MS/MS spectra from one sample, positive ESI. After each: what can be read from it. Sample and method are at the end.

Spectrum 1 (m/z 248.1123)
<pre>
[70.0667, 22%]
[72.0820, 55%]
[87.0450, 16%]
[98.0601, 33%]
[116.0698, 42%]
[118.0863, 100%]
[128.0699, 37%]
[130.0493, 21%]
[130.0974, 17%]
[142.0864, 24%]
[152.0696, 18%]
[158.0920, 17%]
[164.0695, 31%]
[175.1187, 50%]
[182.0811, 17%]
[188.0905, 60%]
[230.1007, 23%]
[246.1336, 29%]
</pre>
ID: Best ion formula, uncertain: C10H18NO6+. Retention time: 0.3 min.
Assigned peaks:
  72.0820 C4H10N+
  87.0450 C4H7O2+
  98.0601 C5H8NO+
  116.0698 C5H10NO2+
  118.0863 C5H12NO2+
  128.0699 C6H10NO2+
  130.0493 C5H8NO3+
  142.0864 C7H12NO2+
  152.0696 C8H10NO2+ (loss of C2H8O4)
  164.0695 C9H10NO2+ (loss of CH8O4)
  182.0811 C9H12NO3+ (loss of CH6O3)
  188.0905 C8H14NO4+ (loss of C2H4O2)
  230.1007 C10H16NO5+ (loss of H2O)

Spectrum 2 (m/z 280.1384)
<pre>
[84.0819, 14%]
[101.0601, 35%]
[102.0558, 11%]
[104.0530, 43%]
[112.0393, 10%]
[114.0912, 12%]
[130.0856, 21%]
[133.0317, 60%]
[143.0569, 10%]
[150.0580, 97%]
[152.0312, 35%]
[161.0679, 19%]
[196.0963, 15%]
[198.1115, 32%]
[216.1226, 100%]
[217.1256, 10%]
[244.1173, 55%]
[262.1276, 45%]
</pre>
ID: Best ion formula, uncertain: C11H22NO7+. Retention time: 0.3 min.
Assigned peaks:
  84.0819 C5H10N+
  101.0601 C5H9O2+
  102.0558 C4H8NO2+
  112.0393 C5H6NO2+
  114.0912 C6H12NO+
  130.0856 C6H12NO2+
  196.0963 C10H14NO3+ (loss of CH8O4)
  198.1115 C10H16NO3+ (loss of CH6O4)
  216.1226 C10H18NO4+ (loss of CH2O2 + H2O)
  244.1173 C11H18NO5+ (loss of 2 H2O)
  262.1276 C11H20NO6+ (loss of H2O)
Possible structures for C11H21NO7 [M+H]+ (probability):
  CC(C)C(NCC(=O)C(O)C(O)C(O)CO)C(=O)O, p=6%
  N-(1-Deoxy-1-fructosyl)valine, CC(C)C(NCC1(O)OC(CO)C(O)C1O)C(=O)O, p=5%
  N-(1-deoxy-fructopyranos-1-yl)-valine betaine, CC(C)C(NCC1(O)OCC(O)C(O)C1O)C(=O)O, p=3%
  other, p=86%

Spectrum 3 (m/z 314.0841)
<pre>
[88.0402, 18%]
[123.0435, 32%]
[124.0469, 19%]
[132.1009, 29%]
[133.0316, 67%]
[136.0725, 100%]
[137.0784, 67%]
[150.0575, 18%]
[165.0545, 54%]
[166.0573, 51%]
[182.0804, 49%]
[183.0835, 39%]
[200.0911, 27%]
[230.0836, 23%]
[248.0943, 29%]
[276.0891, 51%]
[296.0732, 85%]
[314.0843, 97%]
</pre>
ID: Best ion formula, uncertain: C11H17NNaO8+. Retention time: 0.3 min.
Assigned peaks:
  88.0402 C3H6NO2+
  123.0435 C7H7O2+
  132.1009 C6H14NO2+
  136.0725 C6H11NNaO+
  137.0784 C5H13O4+
  165.0545 C9H9O3+
  182.0804 C9H12NO3+
  183.0835 C6H15O6+
  200.0911 C9H14NO4+
  296.0732 C11H15NNaO7+ (loss of H2O)
  314.0843 C11H17NNaO8+ (precursor)

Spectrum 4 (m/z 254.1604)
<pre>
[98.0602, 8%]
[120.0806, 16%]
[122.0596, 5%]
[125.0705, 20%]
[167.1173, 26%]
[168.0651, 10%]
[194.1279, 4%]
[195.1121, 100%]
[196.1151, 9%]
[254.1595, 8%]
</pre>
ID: Tentatively Verpacamide A, NC(N)=NCCCC1NC(=O)C2CCCN2C1=O or a related isomer (C11H19N5O2, [M+H]+). Retention time: 0.5 min.
Assigned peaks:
  98.0602 C5H8NO+
  120.0806 C8H10N+
  122.0596 C7H8NO+
  125.0705 C6H9N2O+
  167.1173 C9H15N2O+ (loss of C2H5N3O)
  194.1279 C10H16N3O+ (loss of CH4N2O)
  195.1121 C10H15N2O2+ (loss of CH5N3)
  254.1595 C11H20N5O2+ (precursor)
Possible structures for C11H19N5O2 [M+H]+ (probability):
  Verpacamide A, NC(N)=NCCCC1NC(=O)C2CCCN2C1=O, p=69%
  other, p=31%

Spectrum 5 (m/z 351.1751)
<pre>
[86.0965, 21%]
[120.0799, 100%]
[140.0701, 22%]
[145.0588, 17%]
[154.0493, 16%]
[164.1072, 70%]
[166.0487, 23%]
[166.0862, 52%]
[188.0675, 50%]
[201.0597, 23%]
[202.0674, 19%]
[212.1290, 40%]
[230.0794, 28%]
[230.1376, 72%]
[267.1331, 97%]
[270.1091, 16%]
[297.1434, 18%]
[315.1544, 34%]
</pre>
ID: Best ion formula, uncertain: C14H27N2O8+. Retention time: 0.5 min.
Assigned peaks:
  86.0965 C5H12N+
  120.0799 C8H10N+
  140.0701 C7H10NO2+
  145.0588 C5H9N2O3+
  154.0493 C7H8NO3+
  164.1072 C10H14NO+
  166.0487 C8H8NO3+
  166.0862 C9H12NO2+
  201.0597 C5H13O8+
  212.1290 C11H18NO3+
  230.1376 C11H20NO4+
  267.1331 C13H19N2O4+ (loss of CH8O4)
  297.1434 C14H21N2O5+ (loss of 3 H2O)
  315.1544 C14H23N2O6+ (loss of 2 H2O)

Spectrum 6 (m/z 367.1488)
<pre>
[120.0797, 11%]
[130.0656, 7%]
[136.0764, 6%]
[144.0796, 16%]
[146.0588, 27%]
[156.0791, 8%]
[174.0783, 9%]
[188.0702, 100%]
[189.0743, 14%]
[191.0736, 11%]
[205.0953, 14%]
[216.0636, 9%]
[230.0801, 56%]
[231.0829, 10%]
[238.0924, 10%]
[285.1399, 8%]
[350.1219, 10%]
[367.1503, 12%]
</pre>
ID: Tentatively 1-beta-D-Glucopyranosyl-L-tryptophan, NC(Cc1cn(C2OC(CO)C(O)C(O)C2O)c2ccccc12)C(=O)O or a related isomer (C17H22N2O7, [M+H]+). Retention time: 0.6 min.
Assigned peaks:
  120.0797 C8H10N+
  130.0656 C9H8N+
  136.0764 C8H10NO+
  144.0796 C10H10N+
  146.0588 C9H8NO+
  156.0791 C11H10N+
  188.0702 C11H10NO2+
  205.0953 C11H13N2O2+
  216.0636 C12H10NO3+
  230.0801 C13H12NO3+
  238.0924 C8H16NO7+
  285.1399 C13H21N2O5+ (loss of C4H2O2)
  350.1219 C17H20NO7+ (loss of NH3)
  367.1503 C17H23N2O7+ (precursor)
Possible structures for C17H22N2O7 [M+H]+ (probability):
  Tryptophan 2-C-mannoside, NC(Cc1c(C2OC(CO)C(O)C(O)C2O)[nH]c2ccccc12)C(=O)O, p=29%
  1-beta-D-Glucopyranosyl-L-tryptophan, NC(Cc1cn(C2OC(CO)C(O)C(O)C2O)c2ccccc12)C(=O)O, p=9%
  NC(Cc1c[nH]c2ccccc12)C(=O)OC1C(O)OC(CO)C(O)C1O, p=4%
  other, p=58%

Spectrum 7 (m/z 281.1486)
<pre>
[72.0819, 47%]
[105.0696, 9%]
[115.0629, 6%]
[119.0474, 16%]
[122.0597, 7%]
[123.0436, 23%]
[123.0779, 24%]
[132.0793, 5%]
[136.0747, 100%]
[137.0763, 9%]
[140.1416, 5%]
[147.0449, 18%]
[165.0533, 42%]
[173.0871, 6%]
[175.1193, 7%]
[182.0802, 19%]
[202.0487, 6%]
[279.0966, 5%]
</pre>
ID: Likely formula C14H20N2O4 ([M+H]+, ion C14H21N2O4+). Class: Carboxylic acids and derivatives. Retention time: 0.7 min.
Assigned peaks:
  72.0819 C4H10N+
  105.0696 C8H9+
  119.0474 C8H7O+
  122.0597 C7H8NO+
  123.0436 C7H7O2+
  132.0793 C9H10N+
  136.0747 C8H10NO+
  140.1416 C9H18N+
  147.0449 C9H7O2+
  165.0533 C9H9O3+
  182.0802 C9H12NO3+ (loss of C5H9NO)
Possible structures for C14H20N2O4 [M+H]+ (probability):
  Val-Tyr, CC(C)C(N)C(=O)NC(Cc1ccc(O)cc1)C(=O)O, p=30%
  CCCC(N)C(=O)NC(Cc1ccc(O)cc1)C(=O)O, p=4%
  other, p=66%

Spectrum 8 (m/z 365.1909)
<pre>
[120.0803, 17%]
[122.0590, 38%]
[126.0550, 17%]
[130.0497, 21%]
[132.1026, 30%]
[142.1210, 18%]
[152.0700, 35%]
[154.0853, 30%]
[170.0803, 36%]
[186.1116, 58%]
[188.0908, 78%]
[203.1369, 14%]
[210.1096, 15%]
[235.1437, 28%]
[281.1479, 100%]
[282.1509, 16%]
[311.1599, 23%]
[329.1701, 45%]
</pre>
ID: Likely formula C15H28N2O8 ([M+H]+, ion C15H29N2O8+). Class: Carboxylic acids and derivatives. Retention time: 0.7 min.
Assigned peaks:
  120.0803 C8H10N+
  122.0590 C7H8NO+
  126.0550 C6H8NO2+
  130.0497 C5H8NO3+
  132.1026 C6H14NO2+
  142.1210 C8H16NO+
  152.0700 C8H10NO2+
  154.0853 C8H12NO2+
  170.0803 C8H12NO3+
  186.1116 C9H16NO3+
  188.0908 C8H14NO4+
  203.1369 C9H19N2O3+
  235.1437 C13H19N2O2+
  281.1479 C14H21N2O4+ (loss of CH8O4)
  311.1599 C15H23N2O5+ (loss of 3 H2O)
  329.1701 C15H25N2O6+ (loss of 2 H2O)
Possible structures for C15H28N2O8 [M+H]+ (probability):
  CC(C)CC(NC(=O)C(C)NCC(=O)C(O)C(O)C(O)CO)C(=O)O (in silico), p=8%
  CC(C)CC(NC(=O)C(C)NC(C=O)C(O)C(O)C(O)CO)C(=O)O (in silico), p=4%
  other, p=88%

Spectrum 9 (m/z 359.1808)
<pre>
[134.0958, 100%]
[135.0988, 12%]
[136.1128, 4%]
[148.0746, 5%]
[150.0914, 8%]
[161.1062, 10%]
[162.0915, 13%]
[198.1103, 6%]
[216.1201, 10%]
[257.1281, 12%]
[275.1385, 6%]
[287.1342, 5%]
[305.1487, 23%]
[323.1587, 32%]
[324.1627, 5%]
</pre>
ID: Likely formula C16H26N2O7 ([M+H]+, ion C16H27N2O7+). Retention time: 0.7 min.
Assigned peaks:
  134.0958 C9H12N+
  136.1128 C9H14N+
  148.0746 C9H10NO+
  150.0914 C9H12NO+
  161.1062 C10H13N2+
  162.0915 C10H12NO+
  198.1103 C10H16NO3+
  216.1201 C10H18NO4+
  257.1281 C15H17N2O2+
  275.1385 C15H19N2O3+ (loss of CH8O4)
  305.1487 C16H21N2O4+ (loss of 3 H2O)
  323.1587 C16H23N2O5+ (loss of 2 H2O)
Possible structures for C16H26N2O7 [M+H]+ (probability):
  O=Cc1ccc(CO)n1CCCCNCC(=O)C(O)C(O)C(O)CO (in silico), p=15%
  other, p=85%

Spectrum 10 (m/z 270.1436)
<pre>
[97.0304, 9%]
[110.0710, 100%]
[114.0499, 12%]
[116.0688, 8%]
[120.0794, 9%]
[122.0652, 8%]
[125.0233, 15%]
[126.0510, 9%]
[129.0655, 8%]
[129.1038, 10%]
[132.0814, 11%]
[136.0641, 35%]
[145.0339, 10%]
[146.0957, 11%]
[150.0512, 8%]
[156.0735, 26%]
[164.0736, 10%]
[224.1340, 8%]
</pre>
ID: Likely formula C12H19N3O4 ([M+H]+, ion C12H20N3O4+). Retention time: 0.7 min.
Assigned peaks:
  110.0710 C5H8N3+
  116.0688 C5H10NO2+
  120.0794 C8H10N+
  125.0233 C6H5O3+
  129.0655 C5H9N2O2+
  132.0814 C9H10N+
  146.0957 C10H12N+
  150.0512 C3H8N3O4+
Possible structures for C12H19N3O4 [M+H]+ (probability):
  CCCC(O)CC(=O)NC(Cc1cnc[nH]1)C(=O)O (in silico), p=6%
  COC(=O)C(Cc1cnc[nH]1)NC(=O)OC(C)(C)C, p=4%
  other, p=90%

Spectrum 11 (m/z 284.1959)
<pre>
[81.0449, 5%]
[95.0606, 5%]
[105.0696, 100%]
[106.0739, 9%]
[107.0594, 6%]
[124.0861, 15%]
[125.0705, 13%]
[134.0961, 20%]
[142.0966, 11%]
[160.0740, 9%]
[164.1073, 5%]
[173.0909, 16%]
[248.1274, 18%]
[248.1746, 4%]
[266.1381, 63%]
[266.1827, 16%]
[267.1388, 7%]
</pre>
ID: Likely formula C14H25N3O3 ([M+H]+, ion C14H26N3O3+). Retention time: 0.9 min.
Assigned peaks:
  81.0449 C4H5N2+
  95.0606 C5H7N2+
  105.0696 C8H9+
  107.0594 C6H7N2+
  124.0861 C6H10N3+
  125.0705 C6H9N2O+
  134.0961 C9H12N+
  142.0966 C6H12N3O+
  164.1073 C10H14NO+
  173.0909 C7H13N2O3+
  248.1746 C14H22N3O+ (loss of 2 H2O)
  266.1827 C14H24N3O2+ (loss of H2O)

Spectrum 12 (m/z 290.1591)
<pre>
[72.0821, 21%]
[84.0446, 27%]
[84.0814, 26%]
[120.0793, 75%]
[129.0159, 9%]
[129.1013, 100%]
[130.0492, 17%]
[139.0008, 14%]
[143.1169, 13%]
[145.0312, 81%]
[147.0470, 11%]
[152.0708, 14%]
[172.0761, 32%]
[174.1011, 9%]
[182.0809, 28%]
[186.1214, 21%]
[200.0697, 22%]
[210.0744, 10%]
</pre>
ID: By mass alone: 84.0814 C5H10N+, 84.0446 C4H6NO+, 72.0821 C4H10N+. No confident formula. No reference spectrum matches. Retention time: 1.1 min.

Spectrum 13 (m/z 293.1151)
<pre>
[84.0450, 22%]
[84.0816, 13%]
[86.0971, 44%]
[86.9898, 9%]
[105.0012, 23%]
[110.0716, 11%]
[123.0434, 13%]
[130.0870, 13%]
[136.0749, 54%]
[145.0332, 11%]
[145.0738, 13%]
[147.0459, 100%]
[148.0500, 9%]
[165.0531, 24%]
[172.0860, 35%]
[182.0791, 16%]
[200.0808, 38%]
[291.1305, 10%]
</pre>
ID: Probably not a sample metabolite as such: calcium adduct ion, CaC13H21N2O3+. Retention time: 1.3 min.

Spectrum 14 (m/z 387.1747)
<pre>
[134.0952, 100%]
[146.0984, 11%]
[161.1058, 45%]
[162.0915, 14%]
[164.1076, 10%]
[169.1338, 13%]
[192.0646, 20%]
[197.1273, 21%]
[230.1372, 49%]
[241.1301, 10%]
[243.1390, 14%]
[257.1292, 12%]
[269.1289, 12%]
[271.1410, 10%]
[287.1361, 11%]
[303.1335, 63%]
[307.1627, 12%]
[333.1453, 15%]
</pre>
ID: Precursor loses 3 H2O to 333.1453. Formula candidates: C17H27N2O8+ 0.26. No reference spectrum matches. Retention time: 1.3 min.

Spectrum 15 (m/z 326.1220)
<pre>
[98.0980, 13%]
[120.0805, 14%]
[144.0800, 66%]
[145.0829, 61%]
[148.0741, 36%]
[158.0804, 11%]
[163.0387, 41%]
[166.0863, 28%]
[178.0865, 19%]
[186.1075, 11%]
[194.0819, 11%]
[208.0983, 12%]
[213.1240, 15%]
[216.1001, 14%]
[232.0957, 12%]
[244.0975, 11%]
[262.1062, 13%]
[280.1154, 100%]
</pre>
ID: Likely formula C15H19NO7 ([M+H]+, ion C15H20NO7+). Retention time: 1.4 min.
Assigned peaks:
  120.0805 C8H10N+
  144.0800 C10H10N+
  148.0741 C9H10NO+
  158.0804 C7H12NO3+
  163.0387 C9H7O3+
  166.0863 C9H12NO2+
  178.0865 C10H12NO2+
  194.0819 C10H12NO3+
  216.1001 C13H14NO2+
  232.0957 C13H14NO3+ (loss of C2H6O4)
  244.0975 C14H14NO3+ (loss of CH6O4)
  262.1062 C14H16NO4+ (loss of CH2O2 + H2O)
  280.1154 C14H18NO5+ (loss of CH2O2)
Possible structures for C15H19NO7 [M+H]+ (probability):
  O=C(O)C(Cc1ccccc1)N=CC1(O)OCC(O)C(O)C1O, p=7%
  O=C(CNC(Cc1ccccc1)C(=O)O)CC(O)C(O)C(=O)O, p=6%
  other, p=87%

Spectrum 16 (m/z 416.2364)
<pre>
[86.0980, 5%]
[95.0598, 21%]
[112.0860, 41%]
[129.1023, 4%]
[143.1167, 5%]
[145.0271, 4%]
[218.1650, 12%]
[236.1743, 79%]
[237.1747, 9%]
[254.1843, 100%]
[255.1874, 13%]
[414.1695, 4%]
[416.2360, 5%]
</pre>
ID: Likely formula C19H33N3O7 ([M+H]+, ion C19H34N3O7+). Retention time: 1.5 min.
Assigned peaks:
  95.0598 C5H7N2+
  112.0860 C5H10N3+
  129.1023 C6H13N2O+
  143.1167 C7H15N2O+
  145.0271 C9H5O2+
  218.1650 C13H20N3+
  236.1743 C13H22N3O+
  254.1843 C13H24N3O2+
  416.2360 C19H34N3O7+ (precursor)

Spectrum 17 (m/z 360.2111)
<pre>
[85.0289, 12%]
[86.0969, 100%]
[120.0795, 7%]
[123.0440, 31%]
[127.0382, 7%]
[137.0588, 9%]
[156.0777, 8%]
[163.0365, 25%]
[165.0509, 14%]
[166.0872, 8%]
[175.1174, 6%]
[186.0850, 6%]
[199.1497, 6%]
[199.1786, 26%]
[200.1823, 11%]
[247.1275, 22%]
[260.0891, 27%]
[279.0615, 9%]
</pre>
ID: By mass alone: 86.0969 C5H12N+, 85.0289 C4H5O2+. No confident formula. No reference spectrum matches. Retention time: 1.5 min.

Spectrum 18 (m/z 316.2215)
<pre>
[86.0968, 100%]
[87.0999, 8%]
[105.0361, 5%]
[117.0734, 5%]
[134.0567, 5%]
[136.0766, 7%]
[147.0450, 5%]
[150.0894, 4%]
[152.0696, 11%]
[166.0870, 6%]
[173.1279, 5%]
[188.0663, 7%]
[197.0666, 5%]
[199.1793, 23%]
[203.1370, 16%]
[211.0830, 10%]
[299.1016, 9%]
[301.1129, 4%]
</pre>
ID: Likely formula C15H29N3O4 ([M+H]+, ion C15H30N3O4+). Retention time: 1.6 min.
Assigned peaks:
  86.0968 C5H12N+
  136.0766 C8H10NO+
  147.0450 C9H7O2+
  150.0894 C9H12NO+
  152.0696 C8H10NO2+
  166.0870 C9H12NO2+
  173.1279 C8H17N2O2+
  188.0663 C6H10N3O4+
  199.1793 C11H23N2O+
  203.1370 C9H19N2O3+
Possible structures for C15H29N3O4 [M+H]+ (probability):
  Leu-Leu-Ala, CC(C)CC(N)C(=O)NC(CC(C)C)C(=O)NC(C)C(=O)O, p=17%
  Leu-Ala-Leu, CC(C)CC(N)C(=O)NC(C)C(=O)NC(CC(C)C)C(=O)O, p=11%
  Ile-Ile-Ala, CCC(C)C(N)C(=O)NC(C(=O)NC(C)C(=O)O)C(C)CC, p=8%
  Leu-Ile-Ala, CCC(C)C(NC(=O)C(N)CC(C)C)C(=O)NC(C)C(=O)O, p=7%
  Ile-Leu-Ala, CCC(C)C(N)C(=O)NC(CC(C)C)C(=O)NC(C)C(=O)O, p=6%
  other, p=51%

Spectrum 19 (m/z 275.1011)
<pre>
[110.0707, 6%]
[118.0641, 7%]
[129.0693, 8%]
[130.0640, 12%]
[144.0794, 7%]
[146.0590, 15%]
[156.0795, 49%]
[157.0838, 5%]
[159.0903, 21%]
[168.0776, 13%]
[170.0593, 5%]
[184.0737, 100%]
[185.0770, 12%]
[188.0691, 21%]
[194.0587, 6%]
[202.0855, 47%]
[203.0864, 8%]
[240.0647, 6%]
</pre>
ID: Precursor loses C5H7NO3 to 146.0590. Formula candidates: C14H15N2O4+ 0.89. The first would be C14H14N2O4 as [M+H]+. If C14H15N2O4+: peaks explained: 240.0647 C14H10NO3+, 202.0855 C12H12NO2+, 194.0587 C13H8NO+, 188.0691 C11H10NO2+, 184.0737 C12H10NO+, 170.0593 C11H8NO+, 159.0903 C10H11N2+, 156.0795 C11H10N+, 146.0590 C9H8NO+, 144.0794 C10H10N+, 130.0640 C9H8N+, 129.0693 C10H9+, 118.0641 C8H8N+. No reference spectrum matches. Retention time: 1.7 min.

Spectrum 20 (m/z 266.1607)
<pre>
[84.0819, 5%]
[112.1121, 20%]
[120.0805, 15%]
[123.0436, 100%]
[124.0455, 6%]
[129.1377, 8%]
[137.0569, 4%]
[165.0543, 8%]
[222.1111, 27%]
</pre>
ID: By mass alone: 129.1377 C7H17N2+, 112.1121 C7H14N+. Formula candidates: C12H20N5O2+ 0.16. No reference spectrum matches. Retention time: 1.7 min.

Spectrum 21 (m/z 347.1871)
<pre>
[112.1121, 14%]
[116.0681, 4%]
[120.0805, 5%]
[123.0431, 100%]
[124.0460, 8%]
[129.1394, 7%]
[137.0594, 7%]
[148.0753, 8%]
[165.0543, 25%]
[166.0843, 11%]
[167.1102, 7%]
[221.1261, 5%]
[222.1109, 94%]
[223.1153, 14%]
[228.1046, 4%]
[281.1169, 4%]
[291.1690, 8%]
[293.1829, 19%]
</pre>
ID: By mass alone: 129.1394 C7H17N2+, 112.1121 C7H14N+. No confident formula. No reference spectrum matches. Retention time: 1.7 min.

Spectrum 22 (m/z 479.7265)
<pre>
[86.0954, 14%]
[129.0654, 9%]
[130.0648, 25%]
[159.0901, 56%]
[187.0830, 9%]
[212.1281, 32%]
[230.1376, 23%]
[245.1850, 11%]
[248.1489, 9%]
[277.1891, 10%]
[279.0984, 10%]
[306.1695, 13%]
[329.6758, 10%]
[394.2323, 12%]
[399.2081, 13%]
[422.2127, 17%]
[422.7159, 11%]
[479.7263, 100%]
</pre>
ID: By mass alone: 86.0954 C5H12N+. No confident formula. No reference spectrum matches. Retention time: 1.8 min.

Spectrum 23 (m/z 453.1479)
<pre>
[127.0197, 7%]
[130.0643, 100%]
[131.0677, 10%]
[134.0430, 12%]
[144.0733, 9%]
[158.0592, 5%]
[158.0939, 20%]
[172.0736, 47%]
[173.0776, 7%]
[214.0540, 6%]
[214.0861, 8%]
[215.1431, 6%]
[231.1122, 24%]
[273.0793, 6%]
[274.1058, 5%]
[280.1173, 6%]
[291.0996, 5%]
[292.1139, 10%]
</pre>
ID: Likely formula C20H24N2O10 ([M+H]+, ion C20H25N2O10+). Retention time: 1.9 min.
Assigned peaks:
  130.0643 C9H8N+
  134.0430 C4H8NO4+
  158.0592 C10H8NO+
  158.0939 C11H12N+
  172.0736 C11H10NO+
  214.0540 C5H12NO8+
  214.0861 C13H12NO2+
  215.1431 C15H19O+
  231.1122 C13H15N2O2+
  273.0793 C8H17O10+
  274.1058 C15H16NO4+
  280.1173 C14H18NO5+
Possible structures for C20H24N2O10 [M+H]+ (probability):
  O=C(O)CC(NC(=O)Cc1c[nH]c2ccccc12)C(=O)OC1OC(CO)C(O)C(O)C1O, p=16%
  O=C(Cc1c[nH]c2ccccc12)NC(CC(=O)OC1OC(CO)C(O)C(O)C1O)C(=O)O (in silico), p=3%
  other, p=81%

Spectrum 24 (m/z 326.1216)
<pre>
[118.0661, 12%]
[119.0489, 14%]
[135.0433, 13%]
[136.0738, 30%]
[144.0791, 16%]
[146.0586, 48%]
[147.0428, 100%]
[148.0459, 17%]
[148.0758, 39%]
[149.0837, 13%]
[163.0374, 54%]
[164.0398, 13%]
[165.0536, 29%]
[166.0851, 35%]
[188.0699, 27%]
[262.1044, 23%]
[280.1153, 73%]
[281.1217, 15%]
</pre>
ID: Likely formula C15H19NO7 ([M+H]+, ion C15H20NO7+). Retention time: 2.0 min.
Assigned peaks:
  118.0661 C8H8N+
  119.0489 C8H7O+
  135.0433 C8H7O2+
  136.0738 C8H10NO+
  144.0791 C10H10N+
  146.0586 C9H8NO+
  147.0428 C9H7O2+
  148.0758 C9H10NO+
  163.0374 C9H7O3+
  165.0536 C9H9O3+
  166.0851 C9H12NO2+
  188.0699 C11H10NO2+
  262.1044 C14H16NO4+ (loss of CH2O2 + H2O)
  280.1153 C14H18NO5+ (loss of CH2O2)
Possible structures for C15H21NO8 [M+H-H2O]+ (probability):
  N-Fructosyl tyrosine, O=C(O)C(Cc1ccc(O)cc1)NCC1(O)OC(CO)C(O)C1O, p=7%
  O=C(O)C(Cc1ccc(O)cc1)NCC(=O)C(O)C(O)C(O)CO, p=6%
  N-(1-deoxy-fructopyranos-1-yl)-tyrosine betaine, O=C(O)C(Cc1ccc(O)cc1)NCC1(O)OCC(O)C(O)C1O, p=6%
  other, p=81%

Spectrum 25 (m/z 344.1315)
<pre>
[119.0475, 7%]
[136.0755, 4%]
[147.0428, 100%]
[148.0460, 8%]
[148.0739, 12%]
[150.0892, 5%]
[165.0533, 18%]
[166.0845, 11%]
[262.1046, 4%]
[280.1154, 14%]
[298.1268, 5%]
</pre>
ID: Tentatively Coumaroyl Hexoside, O=C(C=Cc1ccc(O)cc1)OC1OC(CO)C(O)C(O)C1O or a related isomer (C15H18O8, [M+NH4]+). Retention time: 2.0 min.
Assigned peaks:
  119.0475 C8H7O+
  147.0428 C9H7O2+
  150.0892 C9H12NO+
  165.0533 C9H9O3+
  166.0845 C9H12NO2+
  262.1046 C14H16NO4+ (loss of CH6O4)
  280.1154 C14H18NO5+ (loss of CH2O2 + H2O)
  298.1268 C14H20NO6+ (loss of CH2O2)
Possible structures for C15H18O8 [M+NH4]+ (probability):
  Coumaroyl Hexoside, O=C(C=Cc1ccc(O)cc1)OC1OC(CO)C(O)C(O)C1O, p=53%
  O=C(C=Cc1ccccc1O)OC1OC(CO)C(O)C(O)C1O, p=5%
  O=C(C=Cc1ccc(O)cc1)OCC1OC(O)C(O)C(O)C1O, p=4%
  O=C(O)C=Cc1ccc(OC2OC(CO)C(O)C(O)C2O)cc1, p=4%
  other, p=34%

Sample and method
Source given for the study: food metagenome
MS platform: maXis
Preparation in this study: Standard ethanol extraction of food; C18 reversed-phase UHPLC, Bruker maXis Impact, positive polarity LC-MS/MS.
Sample metadata: material: Peanut_butter; method: C18 RP-UHPLC, maXis Impact, positive LC-MS/MS; extract: ethanol
Data set: GFOP - Food - Plate13 complex
